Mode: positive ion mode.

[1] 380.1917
87.0442 999 C4H7O2+
99.0441 184 C5H7O2+
105.0547 246 C4H9O3+
155.0704 827 C8H11O3+
173.0812 421 C8H13O4+
191.0915 306 C8H15O5+ (C8H15NO4 lost)
259.1170 311 C12H19O6+ (C4H11NO3 lost)
299.1642 244
317.1754 202
327.1599 236
345.1333 229
345.1703 450
363.1433 279
363.1812 487
Annotation: [M+NH4]+ of C16H26O9; a weak lead is CC(O)CC(=O)OC(C)CC(=O)OC(C)CC(=O)OC(C)CC(=O)O or something close to it. Retention 382 s.
Candidates for C16H26O9 [M+NH4]+, with the chance of each: CC(O)CC(=O)OC(C)CC(=O)OC(C)CC(=O)OC(C)CC(=O)O, p=41%; something else, p=59%

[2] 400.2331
165.0910 370 C10H13O2+
245.1174 334
301.1427 403 C18H21O4+ (C2H13NO3 lost)
301.1792 389 C19H25O3+ (CH9NO4 lost)
305.1376 370 C17H21O5+ (C3H13NO2 lost)
319.1532 675 C18H23O5+ (C2H11NO2 lost)
319.1901 394 C19H27O4+ (CH7NO3 lost)
329.1743 442 C20H25O4+ (H9NO3 lost)
337.1638 404 C18H25O6+ (C2H9NO lost)
347.1475 628
347.1852 689 C20H27O5+ (2 H2O + NH3 lost)
365.1581 999
365.1964 683 C20H29O6+ (H2O + NH3 lost)
383.1683 377
Annotation: C20H34NO7+; most likely C20H30O7 as [M+NH4]+. No structure assigned. Retention 382 s.

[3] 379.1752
99.0442 540 C5H7O2+
107.0856 447 C8H11+
119.0855 425 C9H11+
145.1013 474 C11H13+
157.1014 438 C12H13+
255.1390 455 C17H19O2+ (C3H8O5 lost)
269.1544 429 C18H21O2+ (C2H6O5 lost)
297.1497 557
301.1447 443
315.1605 656
333.1715 439
343.1553 685
361.1664 929
379.1769 999 C20H27O7+ precursor
Annotation: C20H27O7+; most likely C20H26O7 as [M+H]+. No structure assigned. Retention 383 s.

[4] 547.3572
81.0700 48 C6H9+
87.0442 184 C4H7O2+
89.0598 999 C4H9O2+
90.0630 28
99.0805 77 C6H11O+
131.0703 42 C6H11O3+
133.0859 599 C6H13O3+
134.0893 24
143.1067 34
177.1122 131 C8H17O4+
195.1227 24
221.1384 23
239.1490 28
283.1752 23
Annotation: Tentative composition C27H51N2O9+. Another ion of the same compound would help confirm this. Retention 387 s.

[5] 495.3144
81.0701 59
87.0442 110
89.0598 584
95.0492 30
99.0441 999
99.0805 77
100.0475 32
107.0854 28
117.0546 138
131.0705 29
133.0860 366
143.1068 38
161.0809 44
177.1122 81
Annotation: Low-mass fragments fit 133.0860 C6H13O3+, 117.0546 C5H9O3+, 99.0805 C6H11O+, 99.0441 C5H7O2+, 89.0598 C4H9O2+, 87.0442 C4H7O2+, 81.0701 C6H9+. Commonly read as 133.0860 (polyethylene glycol unit), 89.0598 (polyethylene glycol unit), though other structures fit. Retention 390 s.

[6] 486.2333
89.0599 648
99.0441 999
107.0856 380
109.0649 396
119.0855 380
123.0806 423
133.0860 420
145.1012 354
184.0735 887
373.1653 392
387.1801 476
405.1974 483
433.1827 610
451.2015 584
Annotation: Low-mass fragments fit 145.1012 C11H13+, 133.0860 C6H13O3+, 123.0806 C8H11O+, 119.0855 C9H11+, 109.0649 C7H9O+, 107.0856 C8H11+, 99.0441 C5H7O2+, 89.0599 C4H9O2+. Commonly read as 133.0860 (polyethylene glycol unit), 89.0599 (polyethylene glycol unit), though other structures fit. Retention 392 s.

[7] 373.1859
83.0493 129 C5H7O+
93.0700 71 C7H9+
95.0856 62 C7H11+
101.0598 125 C5H9O2+
107.0856 70 C8H11+
109.0650 57 C7H9O+
111.0442 296 C6H7O2+
119.0858 57 C9H11+
129.0546 157 C6H9O3+
155.0704 535 C8H11O3+
157.1011 57 C12H13+
173.0811 999 C8H13O4+
338.1686 88
355.1917 67
Annotation: C18H29O8+; most likely C18H28O8 as [M+H]+. No structure assigned. Retention 393 s.
Candidates for C18H28O8 [M+H]+, with the chance of each: O=C1CCCCC(=O)OCCOC(=O)CCCCC(=O)OCCCCO1 (in silico), p=12%; O=C1CCCCC(=O)OCCCCOC(=O)CCC(=O)OCCCCO1 (in silico), p=3%; something else, p=85%

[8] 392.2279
87.0442 999 C4H7O2+
89.0598 945 C4H9O2+
99.0441 596 C5H7O2+
111.0442 397 C6H7O2+
129.0548 337 C6H9O3+
133.0860 486 C6H13O3+
149.0235 533 C8H5O3+
160.0756 498 C10H10NO+
189.1033 432
201.1123 604 C10H17O4+ (C8H17NO4 lost)
339.1590 390
357.1703 747
375.1417 419
375.1813 988
Annotation: Ion formula C18H34NO8+; adduct and structure open. A better scan would help confirm this. Retention 399 s.

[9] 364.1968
83.0493 49 C5H7O+
101.0597 228 C5H9O2+
111.0440 487 C6H7O2+
129.0546 569 C6H9O3+
147.0652 332 C6H11O4+
183.1016 132 C10H15O3+ (C6H15NO5 lost)
201.1121 999 C10H17O4+ (C6H13NO4 lost)
311.1492 22
329.1608 61
Annotation: [M+NH4]+ of C16H26O8; a weak lead is 6-[4-(5-carboxypentanoyloxy)butoxy]-6-oxohexanoic acid, O=C(O)CCCCC(=O)OCCCCOC(=O)CCCCC(=O)O or something close to it. Likely class: Carboxylic acids and derivatives. Retention 402 s.
Candidates for C16H26O8 [M+NH4]+, with the chance of each: 6-[4-(5-carboxypentanoyloxy)butoxy]-6-oxohexanoic acid, O=C(O)CCCCC(=O)OCCCCOC(=O)CCCCC(=O)O, p=41%; 6-[3-(5-carboxypentanoyloxy)butoxy]-6-oxohexanoic acid, CC(CCOC(=O)CCCCC(=O)O)OC(=O)CCCCC(=O)O, p=15%; something else, p=44%

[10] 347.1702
83.0493 138 C5H7O+
99.0441 92 C5H7O2+
101.0597 374 C5H9O2+
107.0855 90 C8H11+
111.0441 672 C6H7O2+
129.0546 723 C6H9O3+
147.0652 521 C6H11O4+
183.1015 170 C10H15O3+ (C6H12O5 lost)
201.1120 999 C10H17O4+ (C6H10O4 lost)
283.1692 103
301.1803 91
311.1638 104
329.1389 110
329.1748 171
Annotation: C16H27O8+; most likely C16H26O8 as [M+H]+. No structure assigned. Retention 403 s.
Candidates for C16H26O8 [M+H]+, with the chance of each: 6-[4-(5-carboxypentanoyloxy)butoxy]-6-oxohexanoic acid, O=C(O)CCCCC(=O)OCCCCOC(=O)CCCCC(=O)O, p=40%; 6-[3-(5-carboxypentanoyloxy)butoxy]-6-oxohexanoic acid, CC(CCOC(=O)CCCCC(=O)O)OC(=O)CCCCC(=O)O, p=15%; CC(COC(=O)CCCCC(=O)O)COC(=O)CCCCC(=O)O, p=5%; something else, p=40%

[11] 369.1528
81.0700 79 C6H9+
107.0856 91 C8H11+
109.0648 92 C7H9O+
119.0855 106 C9H11+
133.1012 83 C10H13+
157.1012 81 C12H13+
159.1170 83 C12H15+
203.1064 80 C13H15O2+ (C3H11NaO6 lost)
287.1639 100
333.1695 84
334.1721 137
337.0951 148
352.1821 112
369.1518 999 C16H26NaO8+ precursor
Annotation: C16H26NaO8+; most likely C16H26O8 as [M+Na]+. No structure assigned. Another ion of the same compound would help confirm this. Retention 404 s.

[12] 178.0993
79.0545 45 C6H7+ (C2H10ClNO lost)
81.0701 73 C6H9+ (C2H8ClNO lost)
83.0492 26
83.0857 446 C6H11+ (C2H6ClNO lost)
86.0602 92 C4H8NO+ (C4H9Cl lost)
91.0543 29
97.1013 693 C7H13+ (CH4ClNO lost)
100.0757 75 C5H10NO+ (C3H7Cl lost)
100.1121 106 C6H14N+ (C2H3ClO lost)
105.0336 83
107.0856 113
125.0962 330
142.1228 92 C8H16NO+ (HCl lost)
178.0997 999 C8H17ClNO+ precursor
Annotation: Tentatively 8-chlorooctanamide, NC(=O)CCCCCCCCl (C8H16ClNO, [M+H]+). Retention 405 s.
Candidates for C8H16ClNO [M+H]+, with the chance of each: 8-chlorooctanamide, NC(=O)CCCCCCCCl, p=64%; something else, p=36%

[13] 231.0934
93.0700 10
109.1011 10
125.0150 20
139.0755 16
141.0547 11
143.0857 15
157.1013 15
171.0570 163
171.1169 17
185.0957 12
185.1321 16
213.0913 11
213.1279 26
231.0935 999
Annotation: Tentative composition C14H16OP+. This spectrum alone may not be enough to confirm it. Retention 405 s.

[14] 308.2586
87.0442 152 C4H7O2+
98.0601 139 C5H8NO+
102.0550 91 C4H8NO2+
104.0706 549 C4H10NO2+
116.0707 378 C5H10NO2+ (C14H24 lost)
135.0804 64 C9H11O+ (C10H23NO lost)
170.1177 363 C9H16NO2+ (C10H18 lost)
172.1333 355 C9H18NO2+ (C10H16 lost)
184.1335 196 C10H18NO2+ (C9H16 lost)
238.1803 303 C14H24NO2+ (C5H10 lost)
240.1960 778 C14H26NO2+ (C5H8 lost)
276.1231 117
291.1593 89
308.2589 999 C19H34NO2+ precursor
Annotation: Tentative composition C19H34NO2+. A better scan would help confirm this. Retention 408 s.

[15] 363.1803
107.0855 279 C8H11+
109.0648 253 C7H9O+
119.0856 269 C9H11+
161.0816 296 C7H13O4+
239.1434 260 C17H19O+ (C3H8O5 lost)
257.1538 323 C17H21O2+ (C3H6O4 lost)
271.1703 259 C18H23O2+ (C2H4O4 lost)
285.1496 438 C18H21O3+ (C2H6O3 lost)
299.1655 473
303.1605 344
317.1764 318
327.1603 424
345.1710 999
363.1813 847 C20H27O6+ precursor
Annotation: C20H27O6+; most likely C20H26O6 as [M+H]+. No structure assigned. Retention 411 s.

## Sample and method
Source given for the study: environmental samples
Instrument: Q Exactive
Study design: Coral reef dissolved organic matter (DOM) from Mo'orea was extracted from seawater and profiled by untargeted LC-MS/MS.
Setting: coral reef, Mo'orea
Method: Q Exactive LC-MS/MS, PPL extract
Material: seawater DOM (PPL extract)
Title: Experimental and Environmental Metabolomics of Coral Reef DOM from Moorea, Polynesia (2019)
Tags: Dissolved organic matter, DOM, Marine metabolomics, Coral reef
